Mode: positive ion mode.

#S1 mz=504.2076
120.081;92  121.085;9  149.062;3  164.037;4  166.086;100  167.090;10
Tentative composition C22H34NO12+. tR 0.6 min.
Peak assignments: 120.081 = C8H10N+ | 166.086 = C9H12NO2+

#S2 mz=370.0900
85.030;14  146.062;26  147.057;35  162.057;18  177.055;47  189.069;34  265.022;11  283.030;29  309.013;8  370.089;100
Tentative composition C14H21KNO8+. This ion alone may not settle the call. tR 0.6 min.

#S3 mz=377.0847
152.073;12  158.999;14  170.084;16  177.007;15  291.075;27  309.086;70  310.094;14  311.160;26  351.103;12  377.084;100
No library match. Formula: undetermined. tR 0.7 min.

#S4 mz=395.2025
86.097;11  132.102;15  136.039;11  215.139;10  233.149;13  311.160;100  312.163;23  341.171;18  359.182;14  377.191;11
Ion C16H31N2O9+, likely [M+H]+ of C16H30N2O9; structure open. tR 0.7 min.
Peak assignments: 86.097 = C5H12N+ | 132.102 = C6H14NO2+ | 136.039 = C7H6NO2+ | 215.139 = C10H19N2O3+ | 233.149 = C10H21N2O4+ | 311.160 = C15H23N2O5+ loss of CH8O4 | 341.171 = C16H25N2O6+ loss of 3 H2O | 359.182 = C16H27N2O7+ loss of 2 H2O | 377.191 = C16H29N2O8+ loss of H2O

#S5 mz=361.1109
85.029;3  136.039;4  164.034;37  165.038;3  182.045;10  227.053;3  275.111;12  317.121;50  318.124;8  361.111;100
Ion C13H22NaO10+, likely [M+Na]+ of C13H22O10; structure open. tR 0.8 min.
Chance of each structure for C13H22O10 [M+Na]+: CC(O)C(C)OC1OC(COC(=O)CC(=O)O)C(O)C(O)C1O (in silico): 0.14 | something else: 0.86
Peak assignments: 85.029 = C4H5O2+ | 227.053 = C8H12NaO6+ | 275.111 = C10H20NaO7+ loss of C3H2O3 | 317.121 = C12H22NaO8+ loss of CO2 | 361.111 = C13H22NaO10+ precursor

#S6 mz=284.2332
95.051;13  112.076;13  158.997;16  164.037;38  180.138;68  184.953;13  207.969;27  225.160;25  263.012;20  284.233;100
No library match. Formula: undetermined. Losses from the precursor: C3H9N to 225.160. Small ions: 112.076 C6H10NO+. tR 0.8 min.

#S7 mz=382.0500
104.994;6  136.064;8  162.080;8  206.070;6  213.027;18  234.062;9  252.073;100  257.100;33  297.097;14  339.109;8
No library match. Candidate ion formulas, none certain: C13H17N3NaO5S2+ (83% of fragment height). tR 0.8 min.

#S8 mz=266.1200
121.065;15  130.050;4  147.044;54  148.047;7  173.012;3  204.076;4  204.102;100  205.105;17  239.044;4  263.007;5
Ion C14H20NO2S+, likely [M]+ of C14H20NO2S; structure open. tR 0.8 min.
Chance of each structure for C14H20NO2S [M]+: C[S+](C)CCCNC(=O)C=Cc1ccc(O)cc1 (in silico): 0.24 | something else: 0.76
Peak assignments: 121.065 = C8H9O+ | 147.044 = C9H7O2+ | 204.102 = C12H14NO2+ loss of C2H6S

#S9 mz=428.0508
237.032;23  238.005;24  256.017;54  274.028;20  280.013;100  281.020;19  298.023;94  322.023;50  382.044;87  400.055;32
Reads as metal adduct ion. tR 0.9 min.

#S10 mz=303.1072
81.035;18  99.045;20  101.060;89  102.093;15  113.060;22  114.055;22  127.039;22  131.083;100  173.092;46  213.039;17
Ion formula C13H19O8+; adduct and structure open. This ion alone may not settle the call. tR 0.9 min.

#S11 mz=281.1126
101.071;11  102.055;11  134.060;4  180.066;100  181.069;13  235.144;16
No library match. Candidate ion formulas, none certain: C13H17N2O5+ (60% of fragment height). If right, neutral C13H16N2O5, [M+H]+. Under C13H17N2O5+: assigned ions: 180.066 C9H10NO3+, 134.060 C8H8NO+, 102.055 C4H8NO2+, 101.071 C4H9N2O+. tR 0.9 min.

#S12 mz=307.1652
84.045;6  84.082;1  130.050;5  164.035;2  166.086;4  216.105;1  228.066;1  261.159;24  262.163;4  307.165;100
Ion C16H23N2O4+, likely [M+H]+ of C16H22N2O4; structure open. This scan alone may not settle the call. tR 0.9 min.
Peak assignments: 84.045 = C4H6NO+ | 130.050 = C5H8NO3+ | 164.035 = C8H6NO3+ | 166.086 = C9H12NO2+ | 261.159 = C15H21N2O2+ loss of CH2O2 | 307.165 = C16H23N2O4+ precursor

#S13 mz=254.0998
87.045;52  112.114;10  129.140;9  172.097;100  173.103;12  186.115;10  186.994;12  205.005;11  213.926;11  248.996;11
Ion C10H17NNaO5+, likely [M+Na]+ of C10H17NO5; structure open. This scan alone may not settle the call. tR 1.0 min.
Chance of each structure for C10H17NO5 [M+Na]+: 2-[acetyl(2-acetyloxyethyl)amino]ethyl acetate, CC(=O)OCCN(CCOC(C)=O)C(C)=O: 0.29 | something else: 0.71
Peak assignments: 87.045 = C4H7O2+ | 172.097 = C8H14NO3+ loss of C2H3NaO2

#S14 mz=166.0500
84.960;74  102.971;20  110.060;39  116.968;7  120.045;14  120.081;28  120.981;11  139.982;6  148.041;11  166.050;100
Tentative composition C8H8NO3+. tR 1.0 min.

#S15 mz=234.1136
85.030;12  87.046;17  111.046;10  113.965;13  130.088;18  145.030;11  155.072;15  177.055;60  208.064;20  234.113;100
Tentative composition C13H16NO3+. tR 1.0 min.

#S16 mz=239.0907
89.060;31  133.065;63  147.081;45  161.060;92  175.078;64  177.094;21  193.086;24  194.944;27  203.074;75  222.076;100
Ion C12H15O5+, likely [M+H]+ of C12H14O5; structure open. tR 1.1 min.

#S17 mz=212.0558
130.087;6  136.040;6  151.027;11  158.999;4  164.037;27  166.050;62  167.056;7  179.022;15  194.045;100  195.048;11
Likely DIMBOA, COc1ccc2c(c1)OC(O)C(=O)N2O (C9H9NO5, [M+H]+). tR 1.1 min.
Chance of each structure for C9H9NO5 [M+H]+: DIMBOA, COc1ccc2c(c1)OC(O)C(=O)N2O: 0.79 | something else: 0.21
Peak assignments: 136.040 = C7H6NO2+ loss of C2H4O3 | 151.027 = C7H5NO3+• | 166.050 = C8H8NO3+ loss of CH2O2 | 179.022 = C8H5NO4+• | 194.045 = C9H8NO4+ loss of H2O

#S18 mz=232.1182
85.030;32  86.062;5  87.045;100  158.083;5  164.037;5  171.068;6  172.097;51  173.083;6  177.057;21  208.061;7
Tentative composition C10H18NO5+. This scan alone may not settle the call. tR 1.1 min.
Chance of each structure for C10H17NO5 [M+H]+: 2-[acetyl(2-acetyloxyethyl)amino]ethyl acetate, CC(=O)OCCN(CCOC(C)=O)C(C)=O: 0.14 | something else: 0.86
Peak assignments: 87.045 = C4H7O2+ | 172.097 = C8H14NO3+ loss of C2H4O2

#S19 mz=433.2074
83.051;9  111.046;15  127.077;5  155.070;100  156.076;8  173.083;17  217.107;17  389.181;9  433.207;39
[2M+H]+ of C10H16O5; best candidate, uncertain: Lactone G (AA-DEG), O=C1CCCCC(=O)OCCOCCO1. This ion alone may not settle the call. tR 1.1 min.
Peak assignments: 155.070 = C8H11O3+ | 217.107 = C10H17O5+ | 389.181 = C18H29O9+ loss of C2H4O | 433.207 = C20H33O10+ precursor

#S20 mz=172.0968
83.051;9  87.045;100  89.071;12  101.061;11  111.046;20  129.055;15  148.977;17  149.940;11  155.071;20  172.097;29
Tentative composition C8H14NO3+. tR 1.2 min.
Peak assignments: 87.045 = C4H7O2+ loss of C4H7NO | 129.055 = C6H9O3+ loss of C2H5N | 155.071 = C8H11O3+ loss of NH3 | 172.097 = C8H14NO3+ precursor

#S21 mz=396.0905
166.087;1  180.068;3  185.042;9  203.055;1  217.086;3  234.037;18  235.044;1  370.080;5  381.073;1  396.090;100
Tentatively DIMBOA + O-Hex, COc1ccc2c(c1)OC(OC1OC(CO)C(O)C(O)C1O)C(=O)N2O or a related isomer (C15H19NO10, [M+Na]+). This scan alone may not settle the call. tR 1.2 min.
Chance of each structure for C15H19NO10 [M+Na]+: DIMBOA + O-Hex, COc1ccc2c(c1)OC(OC1OC(CO)C(O)C(O)C1O)C(=O)N2O: 0.63 | COc1ccc2c(c1)OC(O)C(=O)N2OC1OC(CO)C(O)C(O)C1O: 0.03 | something else: 0.34
Peak assignments: 166.087 = C9H12NO2+ | 185.042 = C6H10NaO5+ | 203.055 = C8H11O6+ | 217.086 = C13H13O3+ | 234.037 = C9H9NNaO5+ | 235.044 = C6H12NaO8+ | 396.090 = C15H19NNaO10+ precursor

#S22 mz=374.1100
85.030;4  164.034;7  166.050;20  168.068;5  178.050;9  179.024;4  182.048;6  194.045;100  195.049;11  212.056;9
[M+H]+ of C15H19NO10; probably DIMBOA + O-Hex, COc1ccc2c(c1)OC(OC1OC(CO)C(O)C(O)C1O)C(=O)N2O or a near isomer. tR 1.2 min.
Chance of each structure for C15H19NO10 [M+H]+: DIMBOA + O-Hex, COc1ccc2c(c1)OC(OC1OC(CO)C(O)C(O)C1O)C(=O)N2O: 0.70 | COc1ccc2c(c1)OC(O)C(=O)N2OC1OC(CO)C(O)C(O)C1O: 0.06 | COc1ccc2c(c1)ON(O)C(=O)C2OC1OC(CO)C(O)C(O)C1O: 0.04 | something else: 0.20
Peak assignments: 164.034 = C8H6NO3+ | 166.050 = C8H8NO3+ | 178.050 = C9H8NO3+ | 194.045 = C9H8NO4+ | 212.056 = C9H10NO5+

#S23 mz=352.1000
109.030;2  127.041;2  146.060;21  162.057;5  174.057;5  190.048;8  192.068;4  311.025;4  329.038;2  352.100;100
Ion C14H19NNaO8+, likely [M+Na]+ of C14H19NO8; structure open. This scan alone may not settle the call. tR 1.2 min.
Chance of each structure for C14H19NO8 [M+Na]+: Lithospermoside, N#CC=C1C=CC(O)C(O)C1OC1OC(CO)C(O)C(O)C1O: 0.10 | something else: 0.90
Peak assignments: 146.060 = C9H8NO+ | 190.048 = C8H9NNaO3+ | 352.100 = C14H19NNaO8+ precursor

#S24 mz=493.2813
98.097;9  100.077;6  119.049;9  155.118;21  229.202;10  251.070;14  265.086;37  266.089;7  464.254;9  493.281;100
Tentatively O=C1C2c3cc(ccc3OC2c2ccc(O)cc2)C2CC(O)=NCCCN1CCCCNCCCN2 or a related isomer (C28H36N4O4, [M+H]+). tR 1.3 min.
Chance of each structure for C28H36N4O4 [M+H]+: O=C1C2c3cc(ccc3OC2c2ccc(O)cc2)C2CC(O)=NCCCN1CCCCNCCCN2: 0.35 | O=C1CC2NCCCNCCCCN(CCCN1)C(=O)C=Cc1ccc(O)c(c1)Oc1ccc2cc1: 0.12 | O=C1CC2NCCCNCCCCN(CCCN1)C(=O)C1c3c(cccc32)OC1c1ccc(O)cc1: 0.11 | O=C1CC2NCCCCNCCCN(CCCN1)C(=O)C1c3cc2ccc3OC1c1ccc(O)cc1: 0.06 | something else: 0.36
Peak assignments: 98.097 = C6H12N+ | 119.049 = C8H7O+ | 155.118 = C8H15N2O+ | 229.202 = C11H25N4O+ | 251.070 = C16H11O3+ | 265.086 = C17H13O3+ | 464.254 = C27H34N3O4+ loss of CH3N | 493.281 = C28H37N4O4+ precursor

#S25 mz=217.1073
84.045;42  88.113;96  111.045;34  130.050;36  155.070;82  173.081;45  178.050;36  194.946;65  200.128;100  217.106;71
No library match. Formula: undetermined. Small ions: 111.045 C6H7O2+, 84.045 C4H6NO+. Possible markers: 84.045 (glutamate or glutamine fragment). tR 1.3 min.

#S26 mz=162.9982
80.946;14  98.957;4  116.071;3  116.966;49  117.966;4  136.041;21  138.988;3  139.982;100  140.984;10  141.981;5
Reads as inorganic or metal-containing ion. tR 1.3 min.

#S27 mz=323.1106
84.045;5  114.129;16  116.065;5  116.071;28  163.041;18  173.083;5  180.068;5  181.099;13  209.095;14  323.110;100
Tentative composition C14H20NaO7+. This ion alone may not settle the call. tR 1.3 min.

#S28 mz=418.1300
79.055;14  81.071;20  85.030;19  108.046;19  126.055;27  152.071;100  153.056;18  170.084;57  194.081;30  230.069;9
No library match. Formula: undetermined. Small ions: 152.071 C8H10NO2+, 126.055 C6H8NO2+. tR 1.3 min.

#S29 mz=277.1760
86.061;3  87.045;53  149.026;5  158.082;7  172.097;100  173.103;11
Tentative composition C12H25N2O5+. tR 1.3 min.
Peak assignments: 87.045 = C4H7O2+ | 158.082 = C7H12NO3+ | 172.097 = C8H14NO3+

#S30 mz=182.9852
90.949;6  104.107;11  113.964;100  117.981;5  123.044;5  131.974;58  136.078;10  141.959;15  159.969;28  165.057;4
Reads as inorganic or metal-containing ion. tR 1.3 min.

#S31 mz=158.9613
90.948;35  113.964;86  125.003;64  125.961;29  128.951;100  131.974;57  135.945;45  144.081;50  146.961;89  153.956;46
Reads as inorganic or metal-containing ion. tR 1.4 min.

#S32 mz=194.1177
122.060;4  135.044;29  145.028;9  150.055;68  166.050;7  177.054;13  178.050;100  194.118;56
Tentative composition C11H16NO2+. tR 1.4 min.

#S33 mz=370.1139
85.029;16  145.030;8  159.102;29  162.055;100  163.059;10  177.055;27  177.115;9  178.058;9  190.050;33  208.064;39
Ion C16H20NO9+, likely [M+H]+ of C16H19NO9; structure open. This scan alone may not settle the call. tR 1.5 min.
Chance of each structure for C16H19NO9 [M+H]+: 7-hydroxy-2-oxindole-3-acetic acid beta-glucoside, O=C(O)CC1C(=O)Nc2c(OC3OC(CO)C(O)C(O)C3O)cccc21: 0.13 | something else: 0.87
Peak assignments: 85.029 = C4H5O2+ | 159.102 = C8H15O3+ | 162.055 = C9H8NO2+ | 177.055 = C10H9O3+ | 190.050 = C10H8NO3+

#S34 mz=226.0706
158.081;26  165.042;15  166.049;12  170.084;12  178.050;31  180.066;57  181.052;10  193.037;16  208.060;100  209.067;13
Ion C10H12NO5+, likely [M+H]+ of C10H11NO5; structure open. tR 1.5 min.
Chance of each structure for C10H11NO5 [M+H]+: HM2BOA, COc1ccc2c(c1OC)OC(O)C(=O)N2: 0.25 | COc1c(CO)ccc2c1OC(O)C(=O)N2: 0.05 | 7-amino-3-hydroxy-4,6-dimethoxy-3H-2-benzofuran-1-one, COc1cc(OC)c2c(c1N)C(=O)OC2O: 0.03 | something else: 0.67
Peak assignments: 165.042 = C8H7NO3+• | 166.049 = C8H8NO3+ loss of C2H4O2 | 178.050 = C9H8NO3+ loss of CH4O2 | 180.066 = C9H10NO3+ loss of CH2O2 | 193.037 = C9H7NO4+• | 208.060 = C10H10NO4+ loss of H2O

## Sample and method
Sample origin: Zea mays
MS platform: Q-Exactive
Sample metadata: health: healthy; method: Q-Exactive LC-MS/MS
Dataset: 3D-Maize I
